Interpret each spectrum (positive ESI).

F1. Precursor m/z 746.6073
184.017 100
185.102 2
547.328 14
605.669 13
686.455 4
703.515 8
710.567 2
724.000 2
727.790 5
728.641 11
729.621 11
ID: Ion formula probably C42H85NO7P+. This scan alone may not settle the call. tR 80.6 min.

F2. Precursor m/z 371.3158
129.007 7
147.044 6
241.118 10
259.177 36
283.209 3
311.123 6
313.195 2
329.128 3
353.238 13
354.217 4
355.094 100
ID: Ion formula C22H43O4+; adduct and structure open. This scan alone may not settle the call. Some main peaks are unassigned, so the spectrum may be mixed. tR 80.7 min.

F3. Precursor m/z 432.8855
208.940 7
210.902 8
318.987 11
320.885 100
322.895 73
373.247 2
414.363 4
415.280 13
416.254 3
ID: Reads as inorganic or metal-containing ion. This scan alone may not settle the call. (p = 0.78). tR 80.7 min.

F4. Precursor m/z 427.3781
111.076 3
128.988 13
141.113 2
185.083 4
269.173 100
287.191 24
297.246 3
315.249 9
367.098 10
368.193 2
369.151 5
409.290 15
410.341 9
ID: Ion formula C26H51O4+; adduct and structure open. This scan alone may not settle the call. Some main peaks are unassigned, so the spectrum may be mixed. tR 80.8 min.

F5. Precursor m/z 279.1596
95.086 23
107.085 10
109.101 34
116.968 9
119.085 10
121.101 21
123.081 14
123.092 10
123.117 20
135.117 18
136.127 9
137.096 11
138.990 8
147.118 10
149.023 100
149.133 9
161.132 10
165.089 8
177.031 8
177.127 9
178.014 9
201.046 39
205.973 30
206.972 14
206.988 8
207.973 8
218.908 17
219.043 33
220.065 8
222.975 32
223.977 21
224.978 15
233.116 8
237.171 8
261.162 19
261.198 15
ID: Tentatively Dibutyl phthalate, CCCCOC(=O)c1ccccc1C(=O)OCCCC or a related isomer (C16H22O4, [M+H]+). Likely class: Benzene and substituted derivatives. (p = 0.52). tR 80.9 min.
Fragment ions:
  95.086 C7H11+ loss of C9H12O4
  107.085 C8H11+ loss of C8H12O4
  109.101 C8H13+ loss of C8H10O4
  119.085 C9H11+ loss of C7H12O4
  121.101 C9H13+ loss of C7H10O4
  123.081 C8H11O+ loss of C8H12O3
  123.117 C9H15+ loss of C7H8O4
  135.117 C10H15+ loss of C6H8O4
  137.096 C9H13O+ loss of C7H10O3
  149.023 C8H5O3+ loss of C8H18O
  149.133 C11H17+ loss of C5H6O4
  161.132 C12H17+ loss of C4H6O4
  177.127 C12H17O+ loss of C4H6O3
Possible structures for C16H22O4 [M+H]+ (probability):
  Dibutyl phthalate, CCCCOC(=O)c1ccccc1C(=O)OCCCC, p=0.10
  Octyl hydrogen phthalate, CCCCCCCCOC(=O)c1ccccc1C(=O)O, p=0.04
  none of these, p=0.86

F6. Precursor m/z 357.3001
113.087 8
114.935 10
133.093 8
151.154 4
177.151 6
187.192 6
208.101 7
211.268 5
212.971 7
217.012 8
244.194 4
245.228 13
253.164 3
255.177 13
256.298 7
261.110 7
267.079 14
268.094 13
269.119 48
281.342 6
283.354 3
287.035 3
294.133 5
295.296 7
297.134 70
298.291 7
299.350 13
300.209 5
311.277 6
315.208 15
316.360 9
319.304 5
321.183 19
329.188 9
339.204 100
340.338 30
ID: Ion formula probably C21H41O4+. This scan alone may not settle the call. tR 81.0 min.

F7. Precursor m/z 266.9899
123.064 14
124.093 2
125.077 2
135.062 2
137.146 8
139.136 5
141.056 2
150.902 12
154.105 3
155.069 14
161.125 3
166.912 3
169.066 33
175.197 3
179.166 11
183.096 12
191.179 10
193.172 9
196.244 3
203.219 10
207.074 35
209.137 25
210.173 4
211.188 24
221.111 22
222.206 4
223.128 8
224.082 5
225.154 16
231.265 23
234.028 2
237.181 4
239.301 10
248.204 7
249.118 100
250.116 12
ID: Reads as inorganic or metal-containing ion. This scan alone may not settle the call. (p = 0.78). tR 81.1 min.

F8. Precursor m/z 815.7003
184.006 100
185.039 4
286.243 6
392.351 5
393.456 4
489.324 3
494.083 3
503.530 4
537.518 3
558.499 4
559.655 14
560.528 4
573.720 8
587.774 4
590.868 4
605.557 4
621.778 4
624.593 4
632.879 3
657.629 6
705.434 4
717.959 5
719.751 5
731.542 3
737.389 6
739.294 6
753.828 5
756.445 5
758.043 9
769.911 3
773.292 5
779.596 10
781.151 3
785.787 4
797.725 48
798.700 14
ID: Ion formula probably C47H96N2O6P+. tR 81.1 min.

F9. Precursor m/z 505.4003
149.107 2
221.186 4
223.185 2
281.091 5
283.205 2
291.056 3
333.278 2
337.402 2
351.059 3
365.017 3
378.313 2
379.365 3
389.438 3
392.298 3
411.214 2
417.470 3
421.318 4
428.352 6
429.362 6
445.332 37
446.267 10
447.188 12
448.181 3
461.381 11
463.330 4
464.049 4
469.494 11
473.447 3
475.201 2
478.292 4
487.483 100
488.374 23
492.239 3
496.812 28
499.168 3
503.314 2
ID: Ion formula probably C30H53N2O4+. tR 81.3 min.

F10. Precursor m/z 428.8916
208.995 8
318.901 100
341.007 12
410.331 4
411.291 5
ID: Ion formula C9H16Cl6O4P+; adduct and structure open. This scan alone may not settle the call. tR 81.3 min.

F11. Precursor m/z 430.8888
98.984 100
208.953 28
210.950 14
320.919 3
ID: Reads as inorganic or metal-containing ion. (p = 0.80). tR 81.4 min.

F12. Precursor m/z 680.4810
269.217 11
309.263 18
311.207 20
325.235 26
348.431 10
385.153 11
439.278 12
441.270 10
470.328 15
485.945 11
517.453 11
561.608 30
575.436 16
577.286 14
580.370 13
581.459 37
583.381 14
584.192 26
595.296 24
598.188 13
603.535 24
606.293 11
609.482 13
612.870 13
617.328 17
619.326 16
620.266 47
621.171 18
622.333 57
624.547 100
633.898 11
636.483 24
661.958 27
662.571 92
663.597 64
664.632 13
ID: Ion formula probably C42H67NO4P+. Another ion of the same compound would help confirm this. tR 81.4 min.

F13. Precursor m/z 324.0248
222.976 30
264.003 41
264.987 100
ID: Losses from the precursor: C2H4O2 to 264.003. Tentative formulas, best first: C8H16KNO8P+ 0.11. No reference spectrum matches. tR 81.5 min.

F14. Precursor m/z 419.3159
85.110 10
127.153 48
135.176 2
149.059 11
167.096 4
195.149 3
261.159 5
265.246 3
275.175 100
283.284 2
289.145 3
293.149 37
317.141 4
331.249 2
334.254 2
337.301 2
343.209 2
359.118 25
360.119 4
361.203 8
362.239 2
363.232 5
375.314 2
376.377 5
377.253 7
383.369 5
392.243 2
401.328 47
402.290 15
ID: Ion formula probably C26H43O4+. This scan alone may not settle the call. Some main peaks are unassigned, so the spectrum may be mixed. tR 81.6 min.

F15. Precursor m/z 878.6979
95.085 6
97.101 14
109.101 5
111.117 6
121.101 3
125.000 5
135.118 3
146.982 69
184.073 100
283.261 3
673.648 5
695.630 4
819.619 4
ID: Small ions: 111.117 C8H15+, 97.101 C7H13+, 95.085 C7H11+. No formula scored well. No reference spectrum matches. tR 81.6 min.

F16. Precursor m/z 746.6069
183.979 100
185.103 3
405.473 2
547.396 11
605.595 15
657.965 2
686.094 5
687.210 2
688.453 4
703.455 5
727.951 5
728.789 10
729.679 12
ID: Ion formula probably C42H85NO7P+. tR 81.6 min.

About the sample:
Source: Homo sapiens
MS platform: LTQ Orbitrap Velos
Study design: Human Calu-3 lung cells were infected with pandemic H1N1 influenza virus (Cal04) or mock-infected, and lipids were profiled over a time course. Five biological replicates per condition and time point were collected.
Strain: Calu-3
Extract: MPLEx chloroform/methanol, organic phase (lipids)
Treatment: pandemic H1N1 influenza virus (Cal04)
Method: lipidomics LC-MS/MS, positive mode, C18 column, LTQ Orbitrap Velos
Material: cultured lung cells, lipid extract
Time: 24 h
Title: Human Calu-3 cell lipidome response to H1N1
